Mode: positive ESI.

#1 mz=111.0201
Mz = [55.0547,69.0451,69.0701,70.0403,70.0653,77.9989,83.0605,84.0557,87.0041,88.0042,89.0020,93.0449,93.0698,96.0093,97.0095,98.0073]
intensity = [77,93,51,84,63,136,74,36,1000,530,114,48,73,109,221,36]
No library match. Formula: undetermined. RT 505 s.

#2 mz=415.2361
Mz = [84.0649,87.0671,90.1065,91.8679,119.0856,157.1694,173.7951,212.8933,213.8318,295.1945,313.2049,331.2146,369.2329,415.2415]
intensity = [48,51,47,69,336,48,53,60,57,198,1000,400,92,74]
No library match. Candidate ion formulas, none certain: C19H35N4O4S+, score 0.14. Low-mass fragments fit 119.0856 C9H11+. RT 459 s.

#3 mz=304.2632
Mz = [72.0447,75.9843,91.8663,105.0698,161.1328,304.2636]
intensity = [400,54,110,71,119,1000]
Likely formula C20H33NO ([M+H]+, ion C20H34NO+). Estimated probability 0.83. RT 431 s.
Peaks: 72.0447: C3H6NO+; 105.0698: C8H9+; 161.1328: C12H17+; 304.2636: C20H34NO+ precursor
Chance of each structure for C20H33NO [M+H]+: Fenpropimorph, CC(Cc1ccc(C(C)(C)C)cc1)CN1CC(C)OC(C)C1, p=0.48; Phenylethylamide 303.3, CCCCCCCCCCCC(=O)NCCc1ccccc1, p=0.04; none of these, p=0.48

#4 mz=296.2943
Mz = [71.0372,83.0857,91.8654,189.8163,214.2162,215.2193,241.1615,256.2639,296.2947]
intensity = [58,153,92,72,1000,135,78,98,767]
Likely formula C19H37NO ([M+H]+, ion C19H38NO+). Estimated probability 0.74. RT 471 s.
Peaks: 83.0857: C6H11+; 214.2162: C13H28NO+; 256.2639: C16H34NO+; 296.2947: C19H38NO+ precursor

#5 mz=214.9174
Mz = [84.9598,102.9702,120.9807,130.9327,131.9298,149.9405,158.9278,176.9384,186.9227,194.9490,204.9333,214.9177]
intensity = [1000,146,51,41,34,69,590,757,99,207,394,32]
Reads as inorganic or metal-containing ion. Estimated probability 0.80. RT 720 s.

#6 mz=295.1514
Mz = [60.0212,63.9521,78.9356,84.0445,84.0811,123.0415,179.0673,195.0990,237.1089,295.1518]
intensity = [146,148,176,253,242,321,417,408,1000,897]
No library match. Formula: undetermined. Low-mass fragments fit 84.0811 C5H10N+, 84.0445 C4H6NO+. Possible markers: 84.0811 (lysine or pipecolate immonium), 84.0445 (glutamate or glutamine fragment). RT 562 s.

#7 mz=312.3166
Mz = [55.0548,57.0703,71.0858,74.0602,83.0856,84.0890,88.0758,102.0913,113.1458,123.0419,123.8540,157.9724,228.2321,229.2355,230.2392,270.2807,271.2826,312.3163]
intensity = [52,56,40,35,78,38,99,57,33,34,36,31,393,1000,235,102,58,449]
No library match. Formula: undetermined. Low-mass fragments fit 88.0758 C4H10NO+, 83.0856 C6H11+, 57.0703 C4H9+, 55.0548 C4H7+. RT 493 s.

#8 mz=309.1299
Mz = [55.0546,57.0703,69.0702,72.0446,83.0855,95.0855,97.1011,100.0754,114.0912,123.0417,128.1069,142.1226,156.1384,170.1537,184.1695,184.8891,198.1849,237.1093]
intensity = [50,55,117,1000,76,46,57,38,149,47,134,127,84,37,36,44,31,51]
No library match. Candidate ion formulas, none certain: C12H25N2O3S2+, score 0.43; C11H21N2O8+, score 0.15. Low-mass fragments fit 97.1011 C7H13+, 83.0855 C6H11+, 72.0446 C3H6NO+, 69.0702 C5H9+, 57.0703 C4H9+, 55.0546 C4H7+. RT 507 s.

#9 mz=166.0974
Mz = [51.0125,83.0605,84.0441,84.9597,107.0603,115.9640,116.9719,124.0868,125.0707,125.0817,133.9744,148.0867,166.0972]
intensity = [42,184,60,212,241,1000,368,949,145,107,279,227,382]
Likely formula C8H11N3O ([M+H]+, ion C8H12N3O+). RT 510 s.

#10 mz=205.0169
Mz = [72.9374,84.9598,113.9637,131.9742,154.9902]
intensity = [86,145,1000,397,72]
Reads as inorganic or metal-containing ion. Estimated probability 0.80. RT 724 s.

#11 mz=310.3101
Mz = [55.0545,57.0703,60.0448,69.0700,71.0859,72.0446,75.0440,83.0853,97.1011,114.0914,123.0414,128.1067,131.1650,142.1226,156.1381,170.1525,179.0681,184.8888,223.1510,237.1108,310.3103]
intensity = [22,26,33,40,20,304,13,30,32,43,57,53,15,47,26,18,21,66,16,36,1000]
Probably FA 18:1 amide of dimethylamine, C20H39NO, as [M+H]+. Estimated probability 0.76. RT 523 s.
Peaks: 55.0545: C4H7+; 57.0703: C4H9+; 60.0448: C2H6NO+; 69.0700: C5H9+; 71.0859: C5H11+; 72.0446: C3H6NO+; 83.0853: C6H11+; 97.1011: C7H13+; 114.0914: C6H12NO+; 128.1067: C7H14NO+; 142.1226: C8H16NO+; 156.1381: C9H18NO+; 310.3103: C20H40NO+ precursor

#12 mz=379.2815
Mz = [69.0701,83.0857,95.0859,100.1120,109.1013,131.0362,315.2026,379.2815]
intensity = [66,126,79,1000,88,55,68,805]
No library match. Candidate ion formulas, none certain: C18H39N2O6+, score 0.13. Low-mass fragments fit 109.1013 C8H13+, 100.1120 C6H14N+, 95.0859 C7H11+, 83.0857 C6H11+, 69.0701 C5H9+. RT 468 s.

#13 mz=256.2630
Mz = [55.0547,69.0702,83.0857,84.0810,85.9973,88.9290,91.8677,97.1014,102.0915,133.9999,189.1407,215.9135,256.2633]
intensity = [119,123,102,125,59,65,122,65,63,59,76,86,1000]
Likely formula C16H33NO ([M+H]+, ion C16H34NO+). Estimated probability 0.81. RT 502 s.
Peaks: 55.0547: C4H7+; 69.0702: C5H9+; 83.0857: C6H11+; 84.0810: C5H10N+; 97.1014: C7H13+; 102.0915: C5H12NO+; 256.2633: C16H34NO+ precursor

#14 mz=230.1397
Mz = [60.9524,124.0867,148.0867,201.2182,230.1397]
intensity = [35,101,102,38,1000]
Composition C12H16N5+; not identified further. This scan alone may not settle the call. Estimated probability 0.98. RT 530 s.
Peaks: 124.0867: C6H10N3+; 148.0867: C8H10N3+; 230.1397: C12H16N5+ precursor

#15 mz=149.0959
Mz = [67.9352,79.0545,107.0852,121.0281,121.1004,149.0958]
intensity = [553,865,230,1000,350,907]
Composition C10H13O+; not identified further. RT 443 s.

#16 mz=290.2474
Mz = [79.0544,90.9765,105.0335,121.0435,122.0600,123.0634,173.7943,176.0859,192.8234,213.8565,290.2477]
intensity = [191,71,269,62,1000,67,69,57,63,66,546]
Likely formula C19H31NO ([M+H]+, ion C19H32NO+). Estimated probability 0.84. RT 448 s.
Peaks: 79.0544: C6H7+; 105.0335: C7H5O+; 122.0600: C7H8NO+; 290.2477: C19H32NO+ precursor
Chance of each structure for C19H31NO [M+H]+: N-dodecylbenzamide, CCCCCCCCCCCCNC(=O)c1ccccc1, p=0.43; N-dodecan-6-ylbenzamide, CCCCCCC(CCCCC)NC(=O)c1ccccc1, p=0.12; none of these, p=0.45

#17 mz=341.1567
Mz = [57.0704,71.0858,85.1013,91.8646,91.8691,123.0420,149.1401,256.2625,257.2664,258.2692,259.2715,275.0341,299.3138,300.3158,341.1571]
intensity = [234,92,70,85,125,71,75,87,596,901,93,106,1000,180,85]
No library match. Formula: undetermined. Low-mass fragments fit 149.1401 C5H17N4O+, 85.1013 C6H13+, 71.0858 C5H11+, 57.0704 C4H9+. RT 530 s.

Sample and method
Species: Marinobacter
Instrument: Q Exactive
Preparation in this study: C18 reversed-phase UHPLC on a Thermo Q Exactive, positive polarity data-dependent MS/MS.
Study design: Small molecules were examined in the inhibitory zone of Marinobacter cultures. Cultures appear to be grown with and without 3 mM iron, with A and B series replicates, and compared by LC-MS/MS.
Title: Bacterial inhibitory zone exp 20190118
Keywords: bacteria
